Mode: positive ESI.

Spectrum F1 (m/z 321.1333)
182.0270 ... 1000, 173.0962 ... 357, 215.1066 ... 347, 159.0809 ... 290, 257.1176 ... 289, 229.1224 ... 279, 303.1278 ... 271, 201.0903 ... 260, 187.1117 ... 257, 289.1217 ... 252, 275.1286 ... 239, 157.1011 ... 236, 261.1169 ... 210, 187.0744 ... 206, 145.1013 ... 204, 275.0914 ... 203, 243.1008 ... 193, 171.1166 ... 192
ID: Neutral losses: CH2O2 to 275.1286, CH2O2 + H2O to 257.1176, C6H10O5 to 159.0809, C6H8O6 to 145.1013. By mass alone: 173.0962 C12H13O+, 157.1011 C12H13+, 145.1013 C11H13+. Eluted at 215 s.

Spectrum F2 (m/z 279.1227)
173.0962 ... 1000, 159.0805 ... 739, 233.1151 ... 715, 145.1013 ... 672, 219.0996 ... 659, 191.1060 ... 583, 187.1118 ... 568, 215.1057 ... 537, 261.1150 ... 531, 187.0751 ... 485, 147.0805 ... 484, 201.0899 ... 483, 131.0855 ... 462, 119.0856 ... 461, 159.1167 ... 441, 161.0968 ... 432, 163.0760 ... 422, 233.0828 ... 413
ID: Neutral losses: C5H8O4 to 147.0805. By mass alone: 173.0962 C12H13O+, 159.0805 C11H11O+, 147.0805 C10H11O+, 145.1013 C11H13+, 131.0855 C10H11+, 119.0856 C9H11+. Eluted at 216 s.

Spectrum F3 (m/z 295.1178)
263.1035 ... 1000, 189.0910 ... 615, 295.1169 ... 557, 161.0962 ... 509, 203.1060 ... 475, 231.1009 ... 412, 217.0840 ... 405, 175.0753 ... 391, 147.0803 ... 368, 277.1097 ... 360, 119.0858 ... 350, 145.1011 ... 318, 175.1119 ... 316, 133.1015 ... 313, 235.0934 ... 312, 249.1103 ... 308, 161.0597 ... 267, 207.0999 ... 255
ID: Ion C15H19O6+, likely [M+H]+ of C15H18O6; structure open. (p = 0.96). Eluted at 220 s.
Fragment ions: 119.0858: C9H11+; 133.1015: C10H13+; 145.1011: C11H13+; 147.0803: C10H11O+; 161.0597: C10H9O2+; 161.0962: C11H13O+; 175.0753: C11H11O2+; 175.1119: C12H15O+; 189.0910: C12H13O2+; 295.1169: C15H19O6+ (precursor)

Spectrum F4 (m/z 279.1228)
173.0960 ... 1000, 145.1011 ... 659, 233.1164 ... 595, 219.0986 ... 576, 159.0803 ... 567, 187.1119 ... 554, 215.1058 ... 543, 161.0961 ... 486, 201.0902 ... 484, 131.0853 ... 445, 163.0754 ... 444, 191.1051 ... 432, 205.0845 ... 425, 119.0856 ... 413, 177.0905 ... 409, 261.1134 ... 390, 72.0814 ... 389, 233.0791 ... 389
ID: Neutral losses: H2O to 261.1134. By mass alone: 161.0961 C11H13O+, 119.0856 C9H11+, 72.0814 C4H10N+. Eluted at 221 s.

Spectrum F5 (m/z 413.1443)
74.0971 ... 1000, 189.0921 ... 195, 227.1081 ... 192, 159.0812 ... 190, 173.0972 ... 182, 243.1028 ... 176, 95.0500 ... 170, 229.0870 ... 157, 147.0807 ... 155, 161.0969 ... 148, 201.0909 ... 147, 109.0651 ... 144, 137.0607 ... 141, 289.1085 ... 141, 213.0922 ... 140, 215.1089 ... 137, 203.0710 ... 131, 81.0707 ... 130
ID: Ion formula probably C19H25O10+. (p = 0.79). Eluted at 223 s.
Fragment ions: 81.0707: C6H9+; 95.0500: C6H7O+; 109.0651: C7H9O+; 137.0607: C8H9O2+; 147.0807: C10H11O+; 159.0812: C11H11O+; 161.0969: C11H13O+; 173.0972: C12H13O+; 189.0921: C12H13O2+; 201.0909: C13H13O2+; 203.0710: C12H11O3+; 213.0922: C14H13O2+; 227.1081: C15H15O2+; 229.0870: C14H13O3+; 243.1028: C15H15O3+; 289.1085: C16H17O5+

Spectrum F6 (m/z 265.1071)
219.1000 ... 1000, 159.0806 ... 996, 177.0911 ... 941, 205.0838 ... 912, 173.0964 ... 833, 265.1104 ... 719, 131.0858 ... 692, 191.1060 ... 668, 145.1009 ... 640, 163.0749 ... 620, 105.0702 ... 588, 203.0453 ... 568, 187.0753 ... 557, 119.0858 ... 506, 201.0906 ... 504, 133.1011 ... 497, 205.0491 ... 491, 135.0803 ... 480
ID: Neutral losses: CH2O2 + H2O to 201.0906, C2H2O3 to 191.1060. By mass alone: 159.0806 C11H11O+, 131.0858 C10H11+, 119.0858 C9H11+, 105.0702 C8H9+. Eluted at 232 s.

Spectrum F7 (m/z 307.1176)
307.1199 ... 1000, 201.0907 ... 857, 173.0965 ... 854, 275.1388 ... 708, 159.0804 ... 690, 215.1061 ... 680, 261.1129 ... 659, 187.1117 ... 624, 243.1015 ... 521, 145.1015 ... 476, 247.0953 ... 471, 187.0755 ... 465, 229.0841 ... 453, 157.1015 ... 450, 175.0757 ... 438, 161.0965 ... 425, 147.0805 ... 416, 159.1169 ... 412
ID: Ion C16H19O6+, likely [M+H]+ of C16H18O6; structure open. (p = 0.78). Eluted at 236 s.
Fragment ions: 145.1015: C11H13+; 147.0805: C10H11O+; 157.1015: C12H13+; 159.0804: C11H11O+; 159.1169: C12H15+; 161.0965: C11H13O+; 173.0965: C12H13O+; 175.0757: C11H11O2+; 187.0755: C12H11O2+; 187.1117: C13H15O+; 201.0907: C13H13O2+; 243.1015: C15H15O3+ (CH2O2 + H2O lost); 261.1129: C15H17O4+ (CH2O2 lost); 307.1199: C16H19O6+ (precursor)

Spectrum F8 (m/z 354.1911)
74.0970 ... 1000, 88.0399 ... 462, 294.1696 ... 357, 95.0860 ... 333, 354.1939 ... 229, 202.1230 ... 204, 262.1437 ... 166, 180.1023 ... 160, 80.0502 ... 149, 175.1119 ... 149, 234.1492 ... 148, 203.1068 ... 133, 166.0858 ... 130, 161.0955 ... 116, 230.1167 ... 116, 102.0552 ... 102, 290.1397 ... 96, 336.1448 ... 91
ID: Ion C18H28NO6+, likely [M+H]+ of C18H27NO6; structure open. Likely class: Carboxylic acids and derivatives. (p = 0.86). Eluted at 236 s.
Fragment ions: 74.0970: C4H12N+; 80.0502: C5H6N+; 88.0399: C3H6NO2+; 95.0860: C7H11+; 102.0552: C4H8NO2+; 166.0858: C9H12NO2+; 175.1119: C12H15O+; 180.1023: C10H14NO2+; 202.1230: C13H16NO+; 203.1068: C13H15O2+; 234.1492: C14H20NO2+; 262.1437: C15H20NO3+ (C3H8O3 lost); 290.1397: C16H20NO4+ (C2H8O2 lost); 354.1939: C18H28NO6+ (precursor)

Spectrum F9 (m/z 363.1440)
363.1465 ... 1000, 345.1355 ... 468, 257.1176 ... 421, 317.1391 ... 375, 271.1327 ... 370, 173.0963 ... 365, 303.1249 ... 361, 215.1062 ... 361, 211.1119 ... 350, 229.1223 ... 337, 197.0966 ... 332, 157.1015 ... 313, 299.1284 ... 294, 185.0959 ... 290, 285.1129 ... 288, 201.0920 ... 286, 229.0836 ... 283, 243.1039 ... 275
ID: Ion C19H23O7+, likely [M+H]+ of C19H22O7; structure open. (p = 0.89). Eluted at 236 s.
Fragment ions: 157.1015: C12H13+; 173.0963: C12H13O+; 185.0959: C13H13O+; 197.0966: C14H13O+; 201.0920: C13H13O2+; 211.1119: C15H15O+; 229.1223: C15H17O2+; 257.1176: C16H17O3+; 271.1327: C17H19O3+ (C2H4O4 lost); 285.1129: C17H17O4+ (C2H6O3 lost); 299.1284: C18H19O4+ (CH2O2 + H2O lost); 317.1391: C18H21O5+ (CH2O2 lost); 363.1465: C19H23O7+ (precursor)
Chance of each structure for C19H22O7 [M+H]+: 12% Nagilactone C, CC(C)c1oc(=O)cc2c1C(O)C1OC(=O)C3(C)C(O)C4OC4C2(C)C13; 88% something else

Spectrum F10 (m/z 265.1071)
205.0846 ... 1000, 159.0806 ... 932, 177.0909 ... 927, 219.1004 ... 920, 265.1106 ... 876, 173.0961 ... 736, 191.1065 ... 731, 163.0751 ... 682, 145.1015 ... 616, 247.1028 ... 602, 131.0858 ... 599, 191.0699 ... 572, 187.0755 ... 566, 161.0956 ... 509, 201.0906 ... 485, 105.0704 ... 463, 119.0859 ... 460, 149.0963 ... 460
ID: Neutral losses: CH2O2 + H2O to 201.0906, C2H2O3 to 191.1065. By mass alone: 173.0961 C12H13O+, 159.0806 C11H11O+, 149.0963 C10H13O+, 145.1015 C11H13+, 131.0858 C10H11+, 119.0859 C9H11+, 105.0704 C8H9+. Eluted at 238 s.

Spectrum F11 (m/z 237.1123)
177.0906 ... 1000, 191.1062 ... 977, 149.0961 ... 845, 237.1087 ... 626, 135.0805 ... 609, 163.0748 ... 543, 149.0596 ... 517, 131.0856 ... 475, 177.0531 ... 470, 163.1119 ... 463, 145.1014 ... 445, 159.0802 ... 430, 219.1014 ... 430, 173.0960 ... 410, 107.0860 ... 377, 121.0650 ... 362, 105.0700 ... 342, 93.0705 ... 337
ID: Neutral losses: H2O to 219.1014, C2H4O2 to 177.0906, CH2O2 + H2O to 173.0960, C2H2O3 to 163.1119. By mass alone: 163.1119 C11H15O+, 149.0961 C10H13O+, 145.1014 C11H13+, 135.0805 C9H11O+, 131.0856 C10H11+, 121.0650 C8H9O+, 107.0860 C8H11+, 105.0700 C8H9+, 93.0705 C7H9+. Eluted at 239 s.

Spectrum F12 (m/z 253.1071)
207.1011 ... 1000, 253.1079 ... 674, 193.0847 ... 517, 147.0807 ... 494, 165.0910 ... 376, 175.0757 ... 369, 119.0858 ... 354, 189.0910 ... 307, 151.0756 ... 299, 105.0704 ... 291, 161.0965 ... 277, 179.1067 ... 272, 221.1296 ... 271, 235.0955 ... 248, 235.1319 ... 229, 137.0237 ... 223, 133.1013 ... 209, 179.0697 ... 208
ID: Ion formula C13H17O5+; adduct and structure open. (p = 1.00). Eluted at 241 s.
Fragment ions: 105.0704: C8H9+; 119.0858: C9H11+; 133.1013: C10H13+; 137.0237: C7H5O3+; 147.0807: C10H11O+; 151.0756: C9H11O2+; 161.0965: C11H13O+ (C2H4O4 lost); 165.0910: C10H13O2+ (C3H4O3 lost); 175.0757: C11H11O2+ (C2H6O3 lost); 179.1067: C11H15O2+ (C2H2O3 lost); 189.0910: C12H13O2+ (CH2O2 + H2O lost); 253.1079: C13H17O5+ (precursor)

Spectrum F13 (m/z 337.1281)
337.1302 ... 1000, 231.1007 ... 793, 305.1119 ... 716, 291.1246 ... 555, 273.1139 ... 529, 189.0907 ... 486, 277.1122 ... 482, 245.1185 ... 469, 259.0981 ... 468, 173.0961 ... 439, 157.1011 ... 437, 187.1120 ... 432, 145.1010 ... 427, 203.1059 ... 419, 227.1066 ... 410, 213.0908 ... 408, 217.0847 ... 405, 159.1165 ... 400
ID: Ion C17H21O7+, likely [M+H]+ of C17H20O7; structure open. (p = 0.81). Eluted at 241 s.
Fragment ions: 145.1010: C11H13+; 157.1011: C12H13+; 159.1165: C12H15+; 173.0961: C12H13O+; 187.1120: C13H15O+; 189.0907: C12H13O2+; 213.0908: C14H13O2+; 227.1066: C15H15O2+; 245.1185: C15H17O3+ (C2H4O4 lost); 259.0981: C15H15O4+ (C2H6O3 lost); 337.1302: C17H21O7+ (precursor)

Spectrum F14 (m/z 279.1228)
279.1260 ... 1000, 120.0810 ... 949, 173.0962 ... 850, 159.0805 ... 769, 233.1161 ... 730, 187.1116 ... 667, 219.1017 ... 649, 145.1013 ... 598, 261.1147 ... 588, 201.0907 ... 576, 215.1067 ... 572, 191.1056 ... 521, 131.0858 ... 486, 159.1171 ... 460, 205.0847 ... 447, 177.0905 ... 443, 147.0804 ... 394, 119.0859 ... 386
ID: Neutral losses: C2H4O2 to 219.1017, CH2O2 + H2O to 215.1067, C5H8O4 to 147.0804. By mass alone: 173.0962 C12H13O+, 159.1171 C12H15+, 159.0805 C11H11O+, 147.0804 C10H11O+, 145.1013 C11H13+, 131.0858 C10H11+, 120.0810 C8H10N+, 119.0859 C9H11+. Eluted at 242 s.

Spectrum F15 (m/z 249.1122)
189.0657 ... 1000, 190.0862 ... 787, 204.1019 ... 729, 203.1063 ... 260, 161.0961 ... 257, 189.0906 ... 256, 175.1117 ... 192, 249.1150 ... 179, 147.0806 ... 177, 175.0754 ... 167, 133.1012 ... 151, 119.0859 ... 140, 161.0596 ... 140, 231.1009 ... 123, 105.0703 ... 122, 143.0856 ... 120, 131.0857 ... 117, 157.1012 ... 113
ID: Ion formula C14H17O4+; adduct and structure open. Eluted at 251 s.

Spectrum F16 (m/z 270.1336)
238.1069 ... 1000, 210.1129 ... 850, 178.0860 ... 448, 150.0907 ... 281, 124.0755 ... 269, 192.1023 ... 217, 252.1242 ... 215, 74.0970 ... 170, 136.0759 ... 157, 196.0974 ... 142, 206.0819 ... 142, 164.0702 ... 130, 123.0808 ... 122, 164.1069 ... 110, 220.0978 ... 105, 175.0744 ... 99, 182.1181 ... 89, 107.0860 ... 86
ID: Ion formula C13H20NO5+; adduct and structure open. (p = 1.00). Eluted at 255 s.
Fragment ions: 74.0970: C4H12N+; 107.0860: C8H11+; 123.0808: C8H11O+; 124.0755: C7H10NO+; 136.0759: C8H10NO+; 164.0702: C9H10NO2+; 164.1069: C10H14NO+; 178.0860: C10H12NO2+ (C3H8O3 lost); 182.1181: C10H16NO2+ (C3H4O3 lost); 192.1023: C11H14NO2+ (C2H6O3 lost); 196.0974: C10H14NO3+ (C3H6O2 lost); 206.0819: C11H12NO3+ (C2H8O2 lost); 210.1129: C11H16NO3+ (C2H4O2 lost); 220.0978: C12H14NO3+ (CH6O2 lost); 252.1242: C13H18NO4+ (H2O lost)

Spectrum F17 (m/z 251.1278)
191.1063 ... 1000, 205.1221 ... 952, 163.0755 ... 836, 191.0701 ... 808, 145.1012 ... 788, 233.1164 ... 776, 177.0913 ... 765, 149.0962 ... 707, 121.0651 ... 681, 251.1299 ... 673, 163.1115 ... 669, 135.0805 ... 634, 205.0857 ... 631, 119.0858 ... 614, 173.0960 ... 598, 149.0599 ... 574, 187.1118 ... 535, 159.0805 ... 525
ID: Ion C14H19O4+, likely [M+H]+ of C14H18O4; structure open. (p = 0.87). Eluted at 264 s.
Fragment ions: 119.0858: C9H11+; 121.0651: C8H9O+; 135.0805: C9H11O+; 145.1012: C11H13+; 149.0599: C9H9O2+; 149.0962: C10H13O+; 159.0805: C11H11O+ (C3H8O3 lost); 163.0755: C10H11O2+ (C4H8O2 lost); 163.1115: C11H15O+ (C3H4O3 lost); 173.0960: C12H13O+ (C2H6O3 lost); 177.0913: C11H13O2+ (C3H6O2 lost); 187.1118: C13H15O+ (CH2O2 + H2O lost); 191.0701: C11H11O3+ (C3H8O lost); 191.1063: C12H15O2+ (C2H4O2 lost); 205.0857: C12H13O3+ (C2H6O lost); 205.1221: C13H17O2+ (CH2O2 lost); 251.1299: C14H19O4+ (precursor)

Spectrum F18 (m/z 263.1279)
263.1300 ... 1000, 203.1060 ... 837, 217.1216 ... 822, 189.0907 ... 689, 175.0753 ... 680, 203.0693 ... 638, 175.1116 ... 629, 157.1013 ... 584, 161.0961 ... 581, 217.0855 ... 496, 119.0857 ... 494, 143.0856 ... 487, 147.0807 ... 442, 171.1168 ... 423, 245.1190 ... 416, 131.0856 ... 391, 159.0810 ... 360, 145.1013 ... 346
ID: Ion formula C15H19O4+; adduct and structure open. (p = 1.00). Eluted at 264 s.
Fragment ions: 119.0857: C9H11+; 131.0856: C10H11+; 143.0856: C11H11+; 145.1013: C11H13+; 147.0807: C10H11O+; 157.1013: C12H13+; 159.0810: C11H11O+; 161.0961: C11H13O+; 171.1168: C13H15+ (C2H4O4 lost); 175.0753: C11H11O2+ (C4H8O2 lost); 175.1116: C12H15O+ (C3H4O3 lost); 189.0907: C12H13O2+ (C3H6O2 lost); 263.1300: C15H19O4+ (precursor)

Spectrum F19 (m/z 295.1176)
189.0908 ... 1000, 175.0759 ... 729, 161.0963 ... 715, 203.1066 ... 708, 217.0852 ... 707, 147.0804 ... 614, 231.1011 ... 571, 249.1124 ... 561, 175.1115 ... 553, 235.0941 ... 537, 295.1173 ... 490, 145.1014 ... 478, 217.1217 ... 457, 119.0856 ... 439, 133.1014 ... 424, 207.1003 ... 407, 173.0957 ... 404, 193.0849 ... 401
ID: Ion C15H19O6+, likely [M+H]+ of C15H18O6; structure open. (p = 0.84). Eluted at 264 s.
Fragment ions: 119.0856: C9H11+; 133.1014: C10H13+; 145.1014: C11H13+; 147.0804: C10H11O+; 161.0963: C11H13O+; 173.0957: C12H13O+; 175.0759: C11H11O2+; 175.1115: C12H15O+; 189.0908: C12H13O2+; 203.1066: C13H15O2+ (C2H4O4 lost); 249.1124: C14H17O4+ (CH2O2 lost); 295.1173: C15H19O6+ (precursor)

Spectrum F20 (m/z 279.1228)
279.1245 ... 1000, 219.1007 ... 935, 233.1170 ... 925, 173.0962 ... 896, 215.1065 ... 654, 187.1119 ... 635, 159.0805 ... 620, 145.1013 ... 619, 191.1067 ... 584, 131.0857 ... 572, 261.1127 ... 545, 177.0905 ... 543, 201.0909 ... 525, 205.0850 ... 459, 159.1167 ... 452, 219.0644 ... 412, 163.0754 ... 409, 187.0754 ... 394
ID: Ion formula C15H19O5+; adduct and structure open. (p = 1.00). Eluted at 265 s.
Fragment ions: 131.0857: C10H11+; 145.1013: C11H13+; 159.0805: C11H11O+; 159.1167: C12H15+; 163.0754: C10H11O2+; 173.0962: C12H13O+; 187.0754: C12H11O2+ (C3H8O3 lost); 187.1119: C13H15O+ (C2H4O4 lost); 191.1067: C12H15O2+ (C3H4O3 lost); 201.0909: C13H13O2+ (C2H6O3 lost); 215.1065: C14H15O2+ (CH2O2 + H2O lost); 233.1170: C14H17O3+ (CH2O2 lost); 261.1127: C15H17O4+ (H2O lost); 279.1245: C15H19O5+ (precursor)

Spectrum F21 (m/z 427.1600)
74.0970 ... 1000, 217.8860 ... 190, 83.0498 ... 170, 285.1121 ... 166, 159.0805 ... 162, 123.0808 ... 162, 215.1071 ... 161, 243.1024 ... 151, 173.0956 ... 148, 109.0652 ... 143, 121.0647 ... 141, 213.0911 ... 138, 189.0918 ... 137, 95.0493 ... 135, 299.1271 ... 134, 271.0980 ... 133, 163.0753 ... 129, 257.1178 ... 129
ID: By mass alone: 159.0805 C11H11O+, 123.0808 C8H11O+, 121.0647 C8H9O+, 109.0652 C7H9O+, 95.0493 C6H7O+, 83.0498 C5H7O+, 74.0970 C4H12N+. Eluted at 265 s.

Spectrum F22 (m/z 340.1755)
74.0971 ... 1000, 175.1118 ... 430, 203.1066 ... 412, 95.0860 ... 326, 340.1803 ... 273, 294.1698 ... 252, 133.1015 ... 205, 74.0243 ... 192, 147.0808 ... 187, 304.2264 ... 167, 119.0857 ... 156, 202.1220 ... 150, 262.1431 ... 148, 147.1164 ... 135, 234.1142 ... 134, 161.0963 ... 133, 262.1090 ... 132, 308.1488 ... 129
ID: Ion C17H26NO6+, likely [M+H]+ of C17H25NO6; structure open. Likely class: Carboxylic acids and derivatives. (p = 0.77). Eluted at 266 s.
Fragment ions: 74.0243: C2H4NO2+; 74.0971: C4H12N+; 95.0860: C7H11+; 119.0857: C9H11+; 133.1015: C10H13+; 147.0808: C10H11O+; 147.1164: C11H15+; 161.0963: C11H13O+; 175.1118: C12H15O+; 203.1066: C13H15O2+; 262.1090: C14H16NO4+ (C3H10O2 lost); 294.1698: C16H24NO4+ (CH2O2 lost); 340.1803: C17H26NO6+ (precursor)

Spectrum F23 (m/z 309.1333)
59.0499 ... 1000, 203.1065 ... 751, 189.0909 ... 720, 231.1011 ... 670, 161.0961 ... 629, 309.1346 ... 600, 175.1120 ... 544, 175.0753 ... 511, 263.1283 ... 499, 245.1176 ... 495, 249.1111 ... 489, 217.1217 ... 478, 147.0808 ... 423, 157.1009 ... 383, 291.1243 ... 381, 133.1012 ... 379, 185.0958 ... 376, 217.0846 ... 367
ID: Ion C16H21O6+, likely [M+H]+ of C16H20O6; structure open. (p = 0.89). Eluted at 272 s.
Fragment ions: 59.0499: C3H7O+; 133.1012: C10H13+; 147.0808: C10H11O+; 157.1009: C12H13+; 161.0961: C11H13O+; 175.0753: C11H11O2+; 175.1120: C12H15O+; 185.0958: C13H13O+; 189.0909: C12H13O2+; 203.1065: C13H15O2+; 245.1176: C15H17O3+ (CH2O2 + H2O lost); 263.1283: C15H19O4+ (CH2O2 lost); 291.1243: C16H19O5+ (H2O lost); 309.1346: C16H21O6+ (precursor)

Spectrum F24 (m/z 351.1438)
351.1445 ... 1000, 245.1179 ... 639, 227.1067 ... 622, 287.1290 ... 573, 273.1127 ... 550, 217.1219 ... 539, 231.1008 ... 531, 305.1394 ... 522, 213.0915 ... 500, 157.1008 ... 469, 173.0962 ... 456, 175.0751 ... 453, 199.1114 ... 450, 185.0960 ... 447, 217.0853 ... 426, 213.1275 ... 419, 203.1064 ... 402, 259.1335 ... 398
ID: Ion C18H23O7+, likely [M+H]+ of C18H22O7; structure open. (p = 0.86). Eluted at 272 s.
Fragment ions: 157.1008: C12H13+; 173.0962: C12H13O+; 175.0751: C11H11O2+; 185.0960: C13H13O+; 199.1114: C14H15O+; 203.1064: C13H15O2+; 213.0915: C14H13O2+; 213.1275: C15H17O+; 217.1219: C14H17O2+; 227.1067: C15H15O2+; 245.1179: C15H17O3+; 259.1335: C16H19O3+ (C2H4O4 lost); 273.1127: C16H17O4+ (C2H6O3 lost); 287.1290: C17H19O4+ (CH2O2 + H2O lost); 305.1394: C17H21O5+ (CH2O2 lost); 351.1445: C18H23O7+ (precursor)

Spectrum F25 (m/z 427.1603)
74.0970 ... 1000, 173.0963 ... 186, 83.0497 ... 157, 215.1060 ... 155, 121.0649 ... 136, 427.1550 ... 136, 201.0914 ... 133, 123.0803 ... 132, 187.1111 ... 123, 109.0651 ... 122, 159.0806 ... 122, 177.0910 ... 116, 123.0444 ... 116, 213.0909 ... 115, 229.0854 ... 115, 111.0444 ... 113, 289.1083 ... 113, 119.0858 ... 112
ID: Ion formula probably C20H27O10+. This scan alone may not settle the call. (p = 0.79). Eluted at 275 s.
Fragment ions: 83.0497: C5H7O+; 109.0651: C7H9O+; 111.0444: C6H7O2+; 119.0858: C9H11+; 121.0649: C8H9O+; 123.0444: C7H7O2+; 123.0803: C8H11O+; 159.0806: C11H11O+; 173.0963: C12H13O+; 177.0910: C11H13O2+; 201.0914: C13H13O2+; 213.0909: C14H13O2+; 289.1083: C16H17O5+

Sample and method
Source given for the study: environmental samples
MS platform: Q Exactive HF
Preparation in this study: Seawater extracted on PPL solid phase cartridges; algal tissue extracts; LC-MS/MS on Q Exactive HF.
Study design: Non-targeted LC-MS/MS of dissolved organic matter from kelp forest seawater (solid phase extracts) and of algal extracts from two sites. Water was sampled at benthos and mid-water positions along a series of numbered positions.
Water position: Benthos
Material: seawater dissolved organic matter
Extract: PPL solid phase extraction
Setting: kelp forest site 1
Project: Non-targeted Metabolomics from Kelp Forest Dissolved Organic Matter
